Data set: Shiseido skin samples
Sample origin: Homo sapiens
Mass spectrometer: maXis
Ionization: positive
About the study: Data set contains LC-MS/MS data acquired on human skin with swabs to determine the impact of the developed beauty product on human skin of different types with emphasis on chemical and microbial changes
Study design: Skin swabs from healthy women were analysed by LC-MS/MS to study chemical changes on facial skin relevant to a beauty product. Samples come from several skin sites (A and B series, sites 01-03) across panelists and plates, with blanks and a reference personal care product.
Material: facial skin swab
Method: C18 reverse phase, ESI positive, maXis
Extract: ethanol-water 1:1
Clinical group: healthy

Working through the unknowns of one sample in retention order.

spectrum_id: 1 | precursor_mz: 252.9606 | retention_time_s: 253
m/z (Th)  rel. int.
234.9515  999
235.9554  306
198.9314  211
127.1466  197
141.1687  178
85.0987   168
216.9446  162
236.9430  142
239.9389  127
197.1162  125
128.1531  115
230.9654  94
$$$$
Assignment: Reads as inorganic or metal-containing ion.

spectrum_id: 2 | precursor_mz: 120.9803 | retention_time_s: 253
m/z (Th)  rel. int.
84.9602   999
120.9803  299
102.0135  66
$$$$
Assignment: Probably not a sample metabolite as such: calcium adduct ion, CaCH5O4+. This scan alone may not settle the call.

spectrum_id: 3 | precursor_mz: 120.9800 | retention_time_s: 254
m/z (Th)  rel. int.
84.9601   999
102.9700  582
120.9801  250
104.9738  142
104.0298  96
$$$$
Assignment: Probably not a sample metabolite as such: calcium adduct ion, CaCH5O4+.

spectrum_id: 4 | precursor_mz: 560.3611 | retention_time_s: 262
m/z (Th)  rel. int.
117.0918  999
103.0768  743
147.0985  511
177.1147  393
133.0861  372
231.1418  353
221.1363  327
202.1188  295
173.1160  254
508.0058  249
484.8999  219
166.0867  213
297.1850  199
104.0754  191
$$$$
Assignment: Formula: undetermined. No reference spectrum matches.

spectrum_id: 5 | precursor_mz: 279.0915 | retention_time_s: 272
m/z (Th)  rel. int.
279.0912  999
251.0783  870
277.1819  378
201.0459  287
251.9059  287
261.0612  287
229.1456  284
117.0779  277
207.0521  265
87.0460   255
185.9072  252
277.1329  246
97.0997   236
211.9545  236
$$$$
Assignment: Best ion formula, uncertain: C18H16OP+. This scan alone may not settle the call. Some main peaks are unassigned, so the spectrum may be mixed.

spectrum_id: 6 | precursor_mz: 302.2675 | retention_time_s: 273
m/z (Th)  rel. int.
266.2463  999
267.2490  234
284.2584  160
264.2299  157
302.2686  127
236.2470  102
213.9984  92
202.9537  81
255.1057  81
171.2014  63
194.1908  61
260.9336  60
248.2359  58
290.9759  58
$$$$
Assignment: Ion C17H36NO3+, likely [M+H]+ of C17H35NO3; structure open. This scan alone may not settle the call.
Fragment ions: 248.2359 = C17H30N+ (3 H2O lost); 266.2463 = C17H32NO+ (2 H2O lost); 284.2584 = C17H34NO2+ (H2O lost); 302.2686 = C17H36NO3+ precursor

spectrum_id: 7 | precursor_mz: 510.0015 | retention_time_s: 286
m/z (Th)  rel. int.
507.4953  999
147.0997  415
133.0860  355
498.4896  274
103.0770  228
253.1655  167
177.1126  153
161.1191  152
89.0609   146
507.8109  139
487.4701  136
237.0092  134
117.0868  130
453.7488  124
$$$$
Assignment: Small ions: 103.0770 C5H11O2+, 89.0609 C4H9O2+. Formula: undetermined. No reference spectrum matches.

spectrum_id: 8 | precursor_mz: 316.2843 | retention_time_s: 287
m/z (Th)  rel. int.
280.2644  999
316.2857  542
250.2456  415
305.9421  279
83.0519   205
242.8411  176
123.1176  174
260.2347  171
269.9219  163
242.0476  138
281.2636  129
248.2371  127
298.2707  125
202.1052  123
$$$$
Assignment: Ion formula C18H38NO3+; adduct and structure open.

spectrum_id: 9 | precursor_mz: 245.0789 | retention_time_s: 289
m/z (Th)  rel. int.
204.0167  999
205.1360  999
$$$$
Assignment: Ion formula C12H14NaO4+; adduct and structure open. This ion alone may not settle the call.

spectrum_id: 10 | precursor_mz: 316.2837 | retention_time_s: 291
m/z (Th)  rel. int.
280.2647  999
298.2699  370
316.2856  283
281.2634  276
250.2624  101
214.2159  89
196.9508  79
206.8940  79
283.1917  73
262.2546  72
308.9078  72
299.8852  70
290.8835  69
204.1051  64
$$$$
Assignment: Ion C18H38NO3+, likely [M+H]+ of C18H37NO3; structure open.
Chance of each structure for C18H37NO3 [M+H]+: Prosopine, CC(O)CCCCCCCCCCC1CCC(O)C(CO)N1: 14%; not listed: 86%
Fragment ions: 214.2159 = C13H28NO+; 262.2546 = C18H32N+ (3 H2O lost); 280.2647 = C18H34NO+ (2 H2O lost); 316.2856 = C18H38NO3+ precursor

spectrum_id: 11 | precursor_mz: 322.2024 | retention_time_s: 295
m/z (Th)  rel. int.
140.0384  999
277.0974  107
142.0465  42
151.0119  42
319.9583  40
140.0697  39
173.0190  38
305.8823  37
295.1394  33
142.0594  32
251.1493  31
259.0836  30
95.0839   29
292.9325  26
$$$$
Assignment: Ion C15H32NO4S+, likely [M+H]+ of C15H31NO4S; structure open. This scan alone may not settle the call.
Chance of each structure for C15H31NO4S [M+H]+: 2-[dodecanoyl(methyl)amino]ethanesulfonic acid, CCCCCCCCCCCC(=O)N(C)CCS(=O)(=O)O: 41%; not listed: 59%
Fragment ions: 140.0384 = C3H10NO3S+

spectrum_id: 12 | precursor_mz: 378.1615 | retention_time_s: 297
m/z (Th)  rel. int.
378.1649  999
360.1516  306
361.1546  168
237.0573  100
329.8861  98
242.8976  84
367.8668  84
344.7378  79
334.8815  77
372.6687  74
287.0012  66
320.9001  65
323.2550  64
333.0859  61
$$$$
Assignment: Best ion formula, uncertain: C21H26ClFNO2+. This scan alone may not settle the call.

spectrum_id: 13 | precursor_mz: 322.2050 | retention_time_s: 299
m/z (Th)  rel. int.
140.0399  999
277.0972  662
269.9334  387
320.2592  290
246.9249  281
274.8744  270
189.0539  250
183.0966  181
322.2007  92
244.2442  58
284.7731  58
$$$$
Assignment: Best ion formula, uncertain: C15H32NO4S+. This scan alone may not settle the call. Some main peaks are unassigned, so the spectrum may be mixed.

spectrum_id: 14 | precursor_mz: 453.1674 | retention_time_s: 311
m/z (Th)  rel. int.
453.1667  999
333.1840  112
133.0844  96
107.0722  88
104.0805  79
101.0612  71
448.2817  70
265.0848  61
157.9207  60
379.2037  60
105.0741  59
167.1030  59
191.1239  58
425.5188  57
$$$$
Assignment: Best ion formula, uncertain: C24H30KO6+. This ion alone may not settle the call.

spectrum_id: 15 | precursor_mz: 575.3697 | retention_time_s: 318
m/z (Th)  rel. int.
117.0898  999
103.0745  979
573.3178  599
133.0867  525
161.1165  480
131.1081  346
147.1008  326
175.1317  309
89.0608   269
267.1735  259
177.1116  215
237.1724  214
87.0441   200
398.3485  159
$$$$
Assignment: Small ions: 89.0608 C4H9O2+, 87.0441 C4H7O2+. Formula: undetermined. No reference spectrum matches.

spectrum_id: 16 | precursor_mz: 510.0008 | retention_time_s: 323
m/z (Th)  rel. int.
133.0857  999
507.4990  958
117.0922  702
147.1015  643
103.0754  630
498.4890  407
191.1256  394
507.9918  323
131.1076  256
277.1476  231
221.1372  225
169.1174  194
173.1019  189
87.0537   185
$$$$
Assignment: Small ions: 87.0537 C3H7N2O+. Formula: undetermined. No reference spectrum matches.

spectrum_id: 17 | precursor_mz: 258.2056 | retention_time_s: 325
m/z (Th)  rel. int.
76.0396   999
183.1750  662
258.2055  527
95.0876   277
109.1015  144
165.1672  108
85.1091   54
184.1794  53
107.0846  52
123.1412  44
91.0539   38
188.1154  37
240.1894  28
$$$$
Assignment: Likely N-Lauroylglycine, CCCCCCCCCCCC(=O)NCC(=O)O or a close isomer (C14H27NO3, [M+H]+). Likely class: Carboxylic acids and derivatives.
Chance of each structure for C14H27NO3 [M+H]+: N-Lauroylglycine, CCCCCCCCCCCC(=O)NCC(=O)O: 89%; not listed: 11%
Fragment ions: 76.0396 = C2H6NO2+; 107.0846 = C8H11+; 109.1015 = C8H13+; 183.1750 = C12H23O+ (C2H5NO2 lost); 258.2055 = C14H28NO3+ precursor

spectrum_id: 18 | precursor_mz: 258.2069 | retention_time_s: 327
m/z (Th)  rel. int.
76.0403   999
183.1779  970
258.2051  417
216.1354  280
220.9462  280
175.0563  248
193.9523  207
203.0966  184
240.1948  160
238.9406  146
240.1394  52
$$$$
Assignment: Best ion formula, uncertain: C14H28NO3+. Some main peaks are unassigned, so the spectrum may be mixed.

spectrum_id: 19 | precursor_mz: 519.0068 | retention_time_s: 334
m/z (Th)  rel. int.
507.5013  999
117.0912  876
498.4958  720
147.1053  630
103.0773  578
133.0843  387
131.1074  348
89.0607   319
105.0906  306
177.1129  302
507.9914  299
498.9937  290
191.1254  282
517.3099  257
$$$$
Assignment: Small ions: 105.0906 C5H13O2+, 103.0773 C5H11O2+, 89.0607 C4H9O2+. Formula: undetermined. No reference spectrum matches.

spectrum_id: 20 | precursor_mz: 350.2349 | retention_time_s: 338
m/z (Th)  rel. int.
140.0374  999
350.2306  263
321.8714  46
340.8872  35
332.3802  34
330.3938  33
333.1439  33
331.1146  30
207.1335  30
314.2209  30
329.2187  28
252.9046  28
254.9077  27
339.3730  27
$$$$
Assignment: Best ion formula, uncertain: C17H36NO4S+.
Chance of each structure for C17H35NO4S [M+H]+: 2-[methyl(tetradecanoyl)amino]ethanesulfonic acid, CCCCCCCCCCCCCC(=O)N(C)CCS(=O)(=O)O: 46%; not listed: 54%
Fragment ions: 140.0374 = C3H10NO3S+

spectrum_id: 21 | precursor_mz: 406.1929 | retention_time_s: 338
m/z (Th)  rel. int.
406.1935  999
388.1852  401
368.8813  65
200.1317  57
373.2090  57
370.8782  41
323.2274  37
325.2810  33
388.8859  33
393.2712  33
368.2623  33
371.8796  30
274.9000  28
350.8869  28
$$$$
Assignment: Losses from the precursor: H2O to 388.1852. Formula candidates: C27H24N3O+ 0.30. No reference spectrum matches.

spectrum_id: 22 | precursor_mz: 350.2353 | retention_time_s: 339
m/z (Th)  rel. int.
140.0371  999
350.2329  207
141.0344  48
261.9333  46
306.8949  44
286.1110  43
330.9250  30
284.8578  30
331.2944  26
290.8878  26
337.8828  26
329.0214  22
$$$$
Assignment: Formula candidates: C17H36NO4S+ 0.21. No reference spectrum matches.

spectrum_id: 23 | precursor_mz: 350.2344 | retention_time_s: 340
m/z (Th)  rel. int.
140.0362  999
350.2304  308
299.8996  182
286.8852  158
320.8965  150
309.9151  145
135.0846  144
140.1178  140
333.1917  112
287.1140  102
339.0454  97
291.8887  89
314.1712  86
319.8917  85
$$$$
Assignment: Tentatively 2-[methyl(tetradecanoyl)amino]ethanesulfonic acid, CCCCCCCCCCCCCC(=O)N(C)CCS(=O)(=O)O or a related isomer (C17H35NO4S, [M+H]+). Likely class: Fatty Acyls. This scan alone may not settle the call.
Chance of each structure for C17H35NO4S [M+H]+: 2-[methyl(tetradecanoyl)amino]ethanesulfonic acid, CCCCCCCCCCCCCC(=O)N(C)CCS(=O)(=O)O: 66%; not listed: 34%
Fragment ions: 135.0846 = C6H15OS+

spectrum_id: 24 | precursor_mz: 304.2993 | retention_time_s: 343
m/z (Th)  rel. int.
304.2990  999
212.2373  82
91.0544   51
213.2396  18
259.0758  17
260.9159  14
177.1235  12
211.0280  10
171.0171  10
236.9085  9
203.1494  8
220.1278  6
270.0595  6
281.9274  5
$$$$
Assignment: Likely Benzododecinium, CCCCCCCCCCCC[N+](C)(C)Cc1ccccc1 or a close isomer (C21H38N, [M]+). Likely class: Benzene and substituted derivatives. This scan alone may not settle the call.
Chance of each structure for C21H38N [M]+: Benzododecinium, CCCCCCCCCCCC[N+](C)(C)Cc1ccccc1: 90%; not listed: 10%
Fragment ions: 91.0544 = C7H7+; 212.2373 = C14H30N+ (C7H8 lost); 304.2990 = C21H38N+ precursor

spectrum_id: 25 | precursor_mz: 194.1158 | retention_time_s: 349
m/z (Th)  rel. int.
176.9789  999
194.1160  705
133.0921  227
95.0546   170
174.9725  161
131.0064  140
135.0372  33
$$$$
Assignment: Best ion formula, uncertain: C11H16NO2+. This scan alone may not settle the call. Some main peaks are unassigned, so the spectrum may be mixed.

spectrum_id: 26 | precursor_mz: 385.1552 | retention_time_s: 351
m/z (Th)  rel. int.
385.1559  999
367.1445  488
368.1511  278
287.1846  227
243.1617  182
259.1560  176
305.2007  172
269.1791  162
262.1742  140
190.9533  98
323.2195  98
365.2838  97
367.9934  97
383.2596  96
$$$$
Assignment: Losses from the precursor: H2O to 367.1445, SO3 to 305.2007. Formula: undetermined. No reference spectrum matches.

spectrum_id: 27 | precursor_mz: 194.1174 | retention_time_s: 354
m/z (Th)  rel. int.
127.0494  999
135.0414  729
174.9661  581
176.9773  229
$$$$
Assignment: Reads as inorganic or metal-containing ion. This scan alone may not settle the call.

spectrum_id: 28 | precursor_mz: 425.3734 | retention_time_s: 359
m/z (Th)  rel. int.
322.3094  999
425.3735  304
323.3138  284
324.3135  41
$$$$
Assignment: Tentatively CCCCCCCCC=CCCCCCCCC(=O)NCCC[N+](C)(C)CC(=O)[O-] or a related isomer (C25H48N2O3, [M+H]+).
Chance of each structure for C25H48N2O3 [M+H]+: CCCCCCCCC=CCCCCCCCC(=O)NCCC[N+](C)(C)CC(=O)[O-]: 69%; not listed: 31%
Fragment ions: 322.3094 = C21H40NO+; 425.3735 = C25H49N2O3+ precursor

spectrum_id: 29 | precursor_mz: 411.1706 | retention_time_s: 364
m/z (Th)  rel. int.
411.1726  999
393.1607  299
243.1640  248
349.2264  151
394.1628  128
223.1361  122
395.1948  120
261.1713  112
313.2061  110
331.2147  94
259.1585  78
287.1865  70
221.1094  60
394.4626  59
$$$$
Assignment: Losses from the precursor: H2O to 393.1607, SO3 to 331.2147. Formula candidates: C17H33O7P2+ 0.32. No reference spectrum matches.
